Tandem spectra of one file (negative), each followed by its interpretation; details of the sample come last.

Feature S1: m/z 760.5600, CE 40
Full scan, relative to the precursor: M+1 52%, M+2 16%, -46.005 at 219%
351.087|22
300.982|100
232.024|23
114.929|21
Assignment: Tentative composition C41H78NO11-. Another ion of the same compound would help confirm this. Retention time: 7.3 min.

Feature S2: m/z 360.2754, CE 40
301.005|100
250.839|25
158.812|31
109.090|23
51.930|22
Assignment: Tentative composition C19H38NO5-. This scan alone may not settle the call. Much of the strong signal is not assigned to this ion. The spectrum may be mixed. Retention time: 7.3 min.

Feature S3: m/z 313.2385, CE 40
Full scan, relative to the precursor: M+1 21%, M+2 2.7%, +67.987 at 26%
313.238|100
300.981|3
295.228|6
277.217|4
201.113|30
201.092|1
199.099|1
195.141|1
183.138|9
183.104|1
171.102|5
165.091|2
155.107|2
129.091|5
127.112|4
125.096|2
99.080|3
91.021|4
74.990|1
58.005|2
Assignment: Not annotated. Retention time: 7.3 min.

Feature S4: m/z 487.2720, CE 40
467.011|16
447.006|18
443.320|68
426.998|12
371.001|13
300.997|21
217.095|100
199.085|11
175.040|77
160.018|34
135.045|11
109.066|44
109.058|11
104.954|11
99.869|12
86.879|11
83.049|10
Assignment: Tentative composition C28H39O7-. This scan alone may not settle the call. The spectrum may be mixed. Retention time: 7.3 min.

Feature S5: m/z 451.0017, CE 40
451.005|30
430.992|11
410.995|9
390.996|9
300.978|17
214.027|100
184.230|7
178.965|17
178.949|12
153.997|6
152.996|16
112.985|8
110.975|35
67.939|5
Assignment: Likely inorganic or metal-containing ion. This scan alone may not settle the call. The spectrum may be mixed. Retention time: 7.3 min.

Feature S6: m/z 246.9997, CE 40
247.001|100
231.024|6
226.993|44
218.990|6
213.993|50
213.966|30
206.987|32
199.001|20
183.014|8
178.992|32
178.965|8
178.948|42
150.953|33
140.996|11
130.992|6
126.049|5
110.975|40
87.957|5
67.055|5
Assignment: Tentative composition C8H2F7O-. The spectrum may be mixed. Retention time: 7.3 min.

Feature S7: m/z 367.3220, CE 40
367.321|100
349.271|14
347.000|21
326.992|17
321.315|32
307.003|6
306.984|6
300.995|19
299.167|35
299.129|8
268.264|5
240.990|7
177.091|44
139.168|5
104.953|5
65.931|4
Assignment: Composition C23H43O3-; not identified further. The spectrum may be mixed. Retention time: 7.3 min.

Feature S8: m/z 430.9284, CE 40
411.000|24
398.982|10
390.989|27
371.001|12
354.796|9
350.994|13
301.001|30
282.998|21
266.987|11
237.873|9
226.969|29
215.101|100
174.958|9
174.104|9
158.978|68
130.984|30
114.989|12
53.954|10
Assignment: Likely inorganic or metal-containing ion. This scan alone may not settle the call. The spectrum may be mixed. Retention time: 7.3 min.

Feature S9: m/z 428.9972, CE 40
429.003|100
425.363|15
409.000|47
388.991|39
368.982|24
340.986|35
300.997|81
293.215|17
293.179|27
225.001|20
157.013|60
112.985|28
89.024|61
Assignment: No annotation. The spectrum may be mixed. Retention time: 7.3 min.

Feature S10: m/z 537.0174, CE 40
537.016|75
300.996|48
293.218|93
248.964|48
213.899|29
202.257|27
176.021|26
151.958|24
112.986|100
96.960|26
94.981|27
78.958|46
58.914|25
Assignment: Likely inorganic or metal-containing ion. The spectrum may be mixed. Retention time: 7.3 min.

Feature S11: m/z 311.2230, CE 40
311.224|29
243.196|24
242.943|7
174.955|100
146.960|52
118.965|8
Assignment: Tentative composition C18H31O4-. Another ion of the same compound would help confirm this. Much of the strong signal is not assigned to this ion. The spectrum may be mixed. Retention time: 7.3 min.

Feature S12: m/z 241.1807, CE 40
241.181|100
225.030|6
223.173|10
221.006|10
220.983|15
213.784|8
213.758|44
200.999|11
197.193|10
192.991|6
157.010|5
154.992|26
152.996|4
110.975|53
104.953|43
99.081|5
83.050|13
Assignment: Unassigned. The spectrum may be mixed. Retention time: 7.3 min.

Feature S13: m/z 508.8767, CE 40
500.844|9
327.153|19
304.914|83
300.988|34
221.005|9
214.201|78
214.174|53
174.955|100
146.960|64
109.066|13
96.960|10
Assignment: Likely inorganic or metal-containing ion. This scan alone may not settle the call. The spectrum may be mixed. Retention time: 7.3 min.

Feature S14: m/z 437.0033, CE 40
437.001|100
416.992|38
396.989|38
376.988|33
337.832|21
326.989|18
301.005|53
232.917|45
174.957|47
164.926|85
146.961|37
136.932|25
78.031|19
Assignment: Likely inorganic or metal-containing ion. The spectrum may be mixed. Retention time: 7.3 min.

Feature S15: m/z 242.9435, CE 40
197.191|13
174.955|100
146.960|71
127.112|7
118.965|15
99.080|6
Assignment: No confident match or formula. The spectrum may be mixed. Retention time: 7.4 min.

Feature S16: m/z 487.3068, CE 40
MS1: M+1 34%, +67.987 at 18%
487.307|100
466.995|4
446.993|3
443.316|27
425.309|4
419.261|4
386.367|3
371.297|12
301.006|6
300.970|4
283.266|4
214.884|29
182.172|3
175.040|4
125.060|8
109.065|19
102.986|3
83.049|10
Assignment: No confident match or formula. Retention time: 7.4 min.

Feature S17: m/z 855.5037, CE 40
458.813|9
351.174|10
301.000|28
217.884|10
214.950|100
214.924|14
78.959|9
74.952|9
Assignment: Tentative composition C45H76O13P-. This scan alone may not settle the call. Much of the strong signal is not assigned to this ion. The spectrum may be mixed. Retention time: 7.4 min.

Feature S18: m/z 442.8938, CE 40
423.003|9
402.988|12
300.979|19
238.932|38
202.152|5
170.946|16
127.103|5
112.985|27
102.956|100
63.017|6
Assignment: Likely inorganic or metal-containing ion. The spectrum may be mixed. Retention time: 7.4 min.

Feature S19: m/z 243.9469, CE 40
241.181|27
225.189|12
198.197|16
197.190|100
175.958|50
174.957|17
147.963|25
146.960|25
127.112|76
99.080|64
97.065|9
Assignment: Unknown. The spectrum may be mixed. Retention time: 7.4 min.

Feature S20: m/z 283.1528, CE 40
283.156|45
265.180|21
262.996|13
254.989|7
242.990|11
240.119|4
239.207|4
235.001|6
222.983|6
221.191|30
216.992|16
215.165|100 [C12H23O3- (CHNaO2 lost)]
214.994|8
194.989|8
182.054|4
178.994|5
166.993|7
128.995|7
127.002|4
112.052|6
108.990|7 [C3H2NaO3-]
59.013|63 [C2H3O2-]
Assignment: Tentatively 3-hydroxylauric acid, CCCCCCCCCC(O)CC(=O)O or a related isomer (C12H24O3, [M-H+HCOONa]-). Another ion of the same compound would help confirm this. The spectrum may be mixed. Retention time: 7.4 min.

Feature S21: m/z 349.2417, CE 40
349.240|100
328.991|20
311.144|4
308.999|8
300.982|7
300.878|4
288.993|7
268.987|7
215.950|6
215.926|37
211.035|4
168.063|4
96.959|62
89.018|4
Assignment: Composition C18H37O4S-; not identified further. This scan alone may not settle the call. The spectrum may be mixed. Retention time: 7.4 min.

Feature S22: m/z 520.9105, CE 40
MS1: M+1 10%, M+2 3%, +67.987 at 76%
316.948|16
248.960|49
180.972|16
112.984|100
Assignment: Likely inorganic or metal-containing ion. Retention time: 7.4 min.

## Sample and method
Organism or sample type: Triticum aestivum
Mass spectrometer: Thermo Q Exactive HF-X Orbitrap
Method: negative polarity, C18
Material: grain
Strain: Zhengmai 7698
Extract: 80% methanol
Sample: cultivar: ZM7698; chromatography: Reversed phase; Thermo Hypersil GOLD C18 (100 x 2.1mm, 1.9um)
Dataset: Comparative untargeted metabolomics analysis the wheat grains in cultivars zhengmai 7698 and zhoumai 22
